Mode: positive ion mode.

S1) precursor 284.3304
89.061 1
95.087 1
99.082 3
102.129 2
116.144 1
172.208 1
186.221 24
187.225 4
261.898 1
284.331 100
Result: Tentative composition C19H42N+. Eluted at 371 s.
Annotated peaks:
- m/z 102.129 C6H16N+
- m/z 186.221 C12H28N+ (C7H14 lost)
- m/z 284.331 C19H42N+ (precursor)

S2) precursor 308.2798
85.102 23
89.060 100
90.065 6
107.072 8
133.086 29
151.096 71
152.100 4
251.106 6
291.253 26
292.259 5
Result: Tentatively 2-[2-(2-decoxyethoxy)ethoxy]ethanol, CCCCCCCCCCOCCOCCOCCO or a related isomer (C16H34O4, [M+NH4]+). Eluted at 367 s.
Ranked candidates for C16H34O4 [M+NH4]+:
- 2-[2-(2-decoxyethoxy)ethoxy]ethanol, CCCCCCCCCCOCCOCCOCCO: 0.56
- 2-[2-[2-(8-methylnonoxy)ethoxy]ethoxy]ethanol, CC(C)CCCCCCCOCCOCCOCCO: 0.11
- not listed: 0.33
Annotated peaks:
- m/z 85.102 C6H13+
- m/z 107.072 C4H11O3+
- m/z 151.096 C6H15O4+
- m/z 291.253 C16H35O4+ (NH3 lost)

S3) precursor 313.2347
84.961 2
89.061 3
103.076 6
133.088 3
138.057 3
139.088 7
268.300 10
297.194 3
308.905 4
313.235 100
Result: Composition C16H34NaO4+; not identified further. Another ion of the same compound would help confirm this. Eluted at 371 s.

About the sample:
Organism: Homo sapiens
Mass spectrometer: Q Exactive
Preparation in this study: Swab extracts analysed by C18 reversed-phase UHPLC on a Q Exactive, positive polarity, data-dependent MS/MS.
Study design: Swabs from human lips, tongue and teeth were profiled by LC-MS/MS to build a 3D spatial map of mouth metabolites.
Material: mouth swab
Method: C18 RP-UHPLC, Q Exactive, positive mode
Study: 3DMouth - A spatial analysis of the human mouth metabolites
